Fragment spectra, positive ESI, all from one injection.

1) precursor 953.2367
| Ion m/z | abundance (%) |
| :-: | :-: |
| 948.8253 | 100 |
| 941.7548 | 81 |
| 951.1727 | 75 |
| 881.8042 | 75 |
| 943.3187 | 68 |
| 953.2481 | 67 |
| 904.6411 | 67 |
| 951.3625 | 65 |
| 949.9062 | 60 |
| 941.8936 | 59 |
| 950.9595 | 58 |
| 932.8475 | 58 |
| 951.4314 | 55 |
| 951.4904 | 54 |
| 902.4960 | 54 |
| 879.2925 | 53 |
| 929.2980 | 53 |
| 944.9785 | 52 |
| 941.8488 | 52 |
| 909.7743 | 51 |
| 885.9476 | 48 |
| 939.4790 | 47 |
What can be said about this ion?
Reads as multiply charged ion. This ion alone may not settle the call. (p = 0.90) The spectrum may be mixed. Elutes at 7.8 min. CE 15.

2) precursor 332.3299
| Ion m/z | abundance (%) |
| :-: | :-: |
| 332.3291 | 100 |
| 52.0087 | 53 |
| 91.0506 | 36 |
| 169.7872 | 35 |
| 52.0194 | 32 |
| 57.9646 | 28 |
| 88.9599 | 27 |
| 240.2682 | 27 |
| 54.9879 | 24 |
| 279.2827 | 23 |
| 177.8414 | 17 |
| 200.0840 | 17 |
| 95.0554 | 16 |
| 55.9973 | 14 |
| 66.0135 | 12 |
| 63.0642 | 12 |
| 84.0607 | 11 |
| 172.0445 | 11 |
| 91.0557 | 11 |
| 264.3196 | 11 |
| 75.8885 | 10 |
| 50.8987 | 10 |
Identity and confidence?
Best ion formula, uncertain: C23H42N+. Some main peaks are unassigned, so the spectrum may be mixed. Elutes at 10.6 min. CE 15.

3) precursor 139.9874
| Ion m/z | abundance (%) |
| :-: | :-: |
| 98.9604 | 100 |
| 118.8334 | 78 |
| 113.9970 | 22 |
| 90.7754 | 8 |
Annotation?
Reads as inorganic or metal-containing ion. This scan alone may not settle the call. (p = 0.78). Elutes at 10.8 min. CE 15.

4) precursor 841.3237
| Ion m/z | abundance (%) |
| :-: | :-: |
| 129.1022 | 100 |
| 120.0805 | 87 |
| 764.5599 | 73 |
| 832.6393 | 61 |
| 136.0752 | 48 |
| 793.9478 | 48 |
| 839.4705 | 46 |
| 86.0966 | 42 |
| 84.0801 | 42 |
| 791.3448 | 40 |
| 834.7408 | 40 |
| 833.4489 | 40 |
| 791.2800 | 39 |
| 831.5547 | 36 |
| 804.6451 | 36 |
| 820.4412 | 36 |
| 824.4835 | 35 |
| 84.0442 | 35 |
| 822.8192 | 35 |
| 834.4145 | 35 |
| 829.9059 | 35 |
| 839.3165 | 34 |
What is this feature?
No confident formula. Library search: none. The spectrum may be mixed. Elutes at 9.0 min. CE 15.

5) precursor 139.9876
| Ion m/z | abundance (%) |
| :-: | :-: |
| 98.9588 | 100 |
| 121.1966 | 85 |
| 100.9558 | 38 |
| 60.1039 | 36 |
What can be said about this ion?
Reads as inorganic or metal-containing ion. This scan alone may not settle the call. (p = 0.77). Elutes at 10.7 min. CE 15.

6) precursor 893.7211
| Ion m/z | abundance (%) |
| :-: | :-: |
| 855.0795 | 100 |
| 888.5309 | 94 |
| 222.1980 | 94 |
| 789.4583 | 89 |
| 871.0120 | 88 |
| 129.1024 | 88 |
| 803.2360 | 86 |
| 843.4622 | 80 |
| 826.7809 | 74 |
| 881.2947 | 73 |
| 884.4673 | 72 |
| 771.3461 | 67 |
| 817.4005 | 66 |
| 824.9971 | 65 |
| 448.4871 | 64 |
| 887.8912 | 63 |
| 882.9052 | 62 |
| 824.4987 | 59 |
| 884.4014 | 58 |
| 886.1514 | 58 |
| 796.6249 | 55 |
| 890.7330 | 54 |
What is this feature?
Reads as multiply charged ion. This ion alone may not settle the call. (p = 0.90) The spectrum may be mixed. Elutes at 7.7 min. CE 15.

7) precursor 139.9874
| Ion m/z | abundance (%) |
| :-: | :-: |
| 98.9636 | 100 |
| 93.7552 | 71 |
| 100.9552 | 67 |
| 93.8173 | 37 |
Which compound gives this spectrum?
Reads as inorganic or metal-containing ion. This scan alone may not settle the call. (p = 0.78). Elutes at 10.7 min. CE 15.

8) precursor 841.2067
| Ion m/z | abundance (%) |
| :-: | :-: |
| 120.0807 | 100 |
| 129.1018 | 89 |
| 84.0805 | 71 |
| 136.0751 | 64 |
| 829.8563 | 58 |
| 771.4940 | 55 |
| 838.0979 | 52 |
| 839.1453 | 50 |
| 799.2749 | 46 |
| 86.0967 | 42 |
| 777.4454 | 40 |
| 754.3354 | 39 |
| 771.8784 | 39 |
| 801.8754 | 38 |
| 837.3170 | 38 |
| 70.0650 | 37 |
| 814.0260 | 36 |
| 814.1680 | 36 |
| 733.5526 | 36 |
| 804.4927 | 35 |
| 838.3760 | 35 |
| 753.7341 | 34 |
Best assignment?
No confident formula. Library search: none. The spectrum may be mixed. Elutes at 8.0 min. CE 15.

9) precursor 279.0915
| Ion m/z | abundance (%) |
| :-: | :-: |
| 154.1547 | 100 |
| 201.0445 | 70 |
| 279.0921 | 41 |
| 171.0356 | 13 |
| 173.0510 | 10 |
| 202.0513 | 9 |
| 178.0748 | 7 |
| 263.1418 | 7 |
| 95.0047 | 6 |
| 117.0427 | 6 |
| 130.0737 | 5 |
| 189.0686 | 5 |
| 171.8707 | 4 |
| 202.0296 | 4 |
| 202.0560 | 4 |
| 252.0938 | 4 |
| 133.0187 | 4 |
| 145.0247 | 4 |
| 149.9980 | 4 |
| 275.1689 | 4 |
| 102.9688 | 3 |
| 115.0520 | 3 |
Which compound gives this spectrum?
Best ion formula, uncertain: C18H16OP+. Elutes at 10.8 min. CE 15.

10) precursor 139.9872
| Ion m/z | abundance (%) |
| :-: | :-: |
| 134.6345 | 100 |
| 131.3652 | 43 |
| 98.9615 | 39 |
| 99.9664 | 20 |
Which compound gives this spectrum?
Reads as inorganic or metal-containing ion. This scan alone may not settle the call. (p = 0.78). Elutes at 10.9 min. CE 15.

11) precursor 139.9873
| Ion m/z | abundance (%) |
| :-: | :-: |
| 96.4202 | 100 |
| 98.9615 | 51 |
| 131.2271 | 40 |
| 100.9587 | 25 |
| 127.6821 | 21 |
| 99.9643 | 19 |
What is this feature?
Reads as inorganic or metal-containing ion. This scan alone may not settle the call. (p = 0.78). Elutes at 10.8 min. CE 15.

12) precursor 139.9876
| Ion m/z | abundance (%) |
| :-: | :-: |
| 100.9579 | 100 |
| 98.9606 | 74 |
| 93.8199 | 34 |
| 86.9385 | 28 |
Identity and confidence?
Reads as inorganic or metal-containing ion. This scan alone may not settle the call. (p = 0.78). Elutes at 10.6 min. CE 15.

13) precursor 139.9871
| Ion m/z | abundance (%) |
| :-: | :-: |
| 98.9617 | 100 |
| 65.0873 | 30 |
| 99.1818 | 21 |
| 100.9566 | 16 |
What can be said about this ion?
Reads as inorganic or metal-containing ion. This scan alone may not settle the call. (p = 0.78). Elutes at 10.8 min. CE 15.

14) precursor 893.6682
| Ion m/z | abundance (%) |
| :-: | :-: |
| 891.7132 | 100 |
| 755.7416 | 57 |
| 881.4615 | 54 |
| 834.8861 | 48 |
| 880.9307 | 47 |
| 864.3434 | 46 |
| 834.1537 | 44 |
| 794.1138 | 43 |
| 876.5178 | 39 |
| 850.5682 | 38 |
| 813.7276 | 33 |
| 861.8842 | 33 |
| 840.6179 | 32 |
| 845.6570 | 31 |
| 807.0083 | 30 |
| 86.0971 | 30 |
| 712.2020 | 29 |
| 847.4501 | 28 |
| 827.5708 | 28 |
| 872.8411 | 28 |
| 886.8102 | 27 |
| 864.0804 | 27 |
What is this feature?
Precursor loses CH4S to 845.6570. No confident formula. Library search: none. The spectrum may be mixed. Elutes at 10.1 min. CE 15.

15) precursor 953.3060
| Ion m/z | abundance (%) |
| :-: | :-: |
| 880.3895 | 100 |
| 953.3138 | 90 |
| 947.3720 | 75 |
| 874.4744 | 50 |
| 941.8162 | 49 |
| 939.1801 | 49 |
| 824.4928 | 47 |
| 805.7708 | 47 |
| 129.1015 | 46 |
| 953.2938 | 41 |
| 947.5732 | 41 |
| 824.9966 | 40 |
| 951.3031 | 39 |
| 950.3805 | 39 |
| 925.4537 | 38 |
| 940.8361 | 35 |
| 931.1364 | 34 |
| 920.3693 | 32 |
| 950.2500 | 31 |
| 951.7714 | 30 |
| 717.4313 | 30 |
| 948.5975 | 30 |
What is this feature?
Reads as multiply charged ion. This ion alone may not settle the call. (p = 0.90) The spectrum may be mixed. Elutes at 7.7 min. CE 15.

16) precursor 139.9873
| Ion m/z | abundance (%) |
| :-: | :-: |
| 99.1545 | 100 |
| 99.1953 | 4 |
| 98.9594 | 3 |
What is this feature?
Reads as inorganic or metal-containing ion. This scan alone may not settle the call. (p = 0.77). Elutes at 10.7 min. CE 15.

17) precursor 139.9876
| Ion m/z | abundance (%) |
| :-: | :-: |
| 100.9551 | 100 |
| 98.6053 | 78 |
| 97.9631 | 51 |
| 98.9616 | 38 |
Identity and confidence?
Reads as inorganic or metal-containing ion. This scan alone may not settle the call. (p = 0.78). Elutes at 10.7 min. CE 15.

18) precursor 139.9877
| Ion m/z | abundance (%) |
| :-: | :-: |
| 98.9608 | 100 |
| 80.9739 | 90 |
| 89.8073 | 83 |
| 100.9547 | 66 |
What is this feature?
Reads as inorganic or metal-containing ion. This scan alone may not settle the call. (p = 0.77). Elutes at 10.8 min. CE 15.

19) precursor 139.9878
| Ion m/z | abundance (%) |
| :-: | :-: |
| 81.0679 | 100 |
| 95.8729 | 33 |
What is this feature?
Reads as inorganic or metal-containing ion. This scan alone may not settle the call. (p = 0.74). Elutes at 10.6 min. CE 15.

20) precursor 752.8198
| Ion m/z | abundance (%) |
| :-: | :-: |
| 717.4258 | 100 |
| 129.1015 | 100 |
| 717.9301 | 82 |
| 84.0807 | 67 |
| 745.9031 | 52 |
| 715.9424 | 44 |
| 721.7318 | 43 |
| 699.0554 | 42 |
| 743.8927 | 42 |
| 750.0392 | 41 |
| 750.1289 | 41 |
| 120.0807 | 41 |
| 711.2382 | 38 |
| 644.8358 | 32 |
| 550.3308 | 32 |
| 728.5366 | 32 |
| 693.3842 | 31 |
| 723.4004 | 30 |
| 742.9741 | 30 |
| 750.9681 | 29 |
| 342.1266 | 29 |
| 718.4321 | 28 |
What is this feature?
No confident formula. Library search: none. The spectrum may be mixed. Elutes at 7.5 min. CE 15.

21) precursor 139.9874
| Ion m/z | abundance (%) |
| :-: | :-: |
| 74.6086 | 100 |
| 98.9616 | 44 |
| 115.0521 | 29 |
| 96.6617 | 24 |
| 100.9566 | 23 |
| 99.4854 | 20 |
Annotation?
Reads as inorganic or metal-containing ion. This scan alone may not settle the call. (p = 0.78). Elutes at 10.8 min. CE 15.

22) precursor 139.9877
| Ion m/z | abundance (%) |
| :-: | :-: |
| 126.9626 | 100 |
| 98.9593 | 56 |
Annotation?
Reads as inorganic or metal-containing ion. This scan alone may not settle the call. (p = 0.76). Elutes at 10.8 min. CE 15.

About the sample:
Mass spectrometer: Waters SYNAPT G2-S
